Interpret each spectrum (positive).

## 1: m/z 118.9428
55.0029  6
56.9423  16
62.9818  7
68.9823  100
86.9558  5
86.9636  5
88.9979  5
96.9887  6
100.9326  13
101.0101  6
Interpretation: Likely inorganic or metal-containing ion. RT 1.9 min.

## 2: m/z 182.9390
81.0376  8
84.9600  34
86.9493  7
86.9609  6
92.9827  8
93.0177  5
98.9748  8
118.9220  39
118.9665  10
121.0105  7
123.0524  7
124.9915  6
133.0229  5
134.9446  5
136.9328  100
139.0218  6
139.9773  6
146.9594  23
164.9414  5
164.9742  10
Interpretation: Likely inorganic or metal-containing ion. RT 1.9 min.

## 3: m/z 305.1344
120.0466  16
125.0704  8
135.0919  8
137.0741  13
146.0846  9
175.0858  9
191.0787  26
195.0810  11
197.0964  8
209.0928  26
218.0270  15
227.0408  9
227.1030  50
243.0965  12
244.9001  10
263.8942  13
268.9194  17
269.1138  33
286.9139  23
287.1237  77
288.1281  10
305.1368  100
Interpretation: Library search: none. Ranked ion formulas (unconfirmed): C12H21N2O7+ (score 0.55, explains 53%). Top candidate: [M+H]+ of C12H20N2O7. Assuming C12H21N2O7+: assigned ions: 287.1237 C12H19N2O6+, 269.1138 C12H17N2O5+, 243.0965 C10H15N2O5+, 227.1030 C10H15N2O4+, 209.0928 C10H13N2O3+, 175.0858 C10H11N2O+, 135.0919 C8H11N2+, 125.0704 C6H9N2O+. Neutral losses: H2O to 287.1237, 2 H2O to 269.1138, C6H12O6 to 125.0704. RT 1.9 min.

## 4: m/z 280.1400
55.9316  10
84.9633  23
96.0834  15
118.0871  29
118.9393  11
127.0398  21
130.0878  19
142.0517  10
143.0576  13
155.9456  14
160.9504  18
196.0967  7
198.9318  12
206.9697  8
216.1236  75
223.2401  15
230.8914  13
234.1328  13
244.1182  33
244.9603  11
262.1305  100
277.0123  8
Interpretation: C11H22NO7+; most likely C11H21NO7 as [M+H]+. No structure assigned. RT 1.9 min.
Possible structures for C11H21NO7 [M+H]+ (probability): CC(C)C(NCC(=O)C(O)C(O)C(O)CO)C(=O)O 0.15; N-(1-deoxy-fructopyranos-1-yl)-valine betaine, CC(C)C(NCC1(O)OCC(O)C(O)C1O)C(=O)O 0.11; N-(1-Deoxy-1-fructosyl)valine, CC(C)C(NCC1(O)OC(CO)C(O)C1O)C(=O)O 0.10; not listed 0.64
Fragment ions: 262.1305 = C11H20NO6+ loss of H2O; 244.1182 = C11H18NO5+ loss of 2 H2O; 234.1328 = C10H20NO5+ loss of CH2O2; 216.1236 = C10H18NO4+ loss of CH2O2 + H2O; 196.0967 = C10H14NO3+ loss of CH8O4; 130.0878 = C6H12NO2+; 127.0398 = C6H7O3+; 118.0871 = C5H12NO2+

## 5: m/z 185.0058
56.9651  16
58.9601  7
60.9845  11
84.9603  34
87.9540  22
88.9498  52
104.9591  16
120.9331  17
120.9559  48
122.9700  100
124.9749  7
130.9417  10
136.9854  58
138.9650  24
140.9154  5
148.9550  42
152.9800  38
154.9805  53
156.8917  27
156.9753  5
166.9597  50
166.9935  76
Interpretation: Likely inorganic or metal-containing ion. RT 2.2 min.

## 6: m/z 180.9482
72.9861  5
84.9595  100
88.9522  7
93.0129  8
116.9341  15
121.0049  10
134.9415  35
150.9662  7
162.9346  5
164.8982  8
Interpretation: Likely inorganic or metal-containing ion. RT 2.1 min.

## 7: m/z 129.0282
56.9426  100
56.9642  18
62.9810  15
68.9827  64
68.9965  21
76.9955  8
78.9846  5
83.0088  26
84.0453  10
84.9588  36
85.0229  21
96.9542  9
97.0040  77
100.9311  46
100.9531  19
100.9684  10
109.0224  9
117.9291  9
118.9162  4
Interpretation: Likely inorganic or metal-containing ion. A better scan would help confirm this. RT 2.0 min.

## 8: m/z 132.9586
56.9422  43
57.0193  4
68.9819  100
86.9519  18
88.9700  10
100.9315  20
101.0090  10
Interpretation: Likely inorganic or metal-containing ion. RT 2.1 min.

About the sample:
MS platform: 6545 Q-TOF LC/MS
Sample: run type: blank
Dataset: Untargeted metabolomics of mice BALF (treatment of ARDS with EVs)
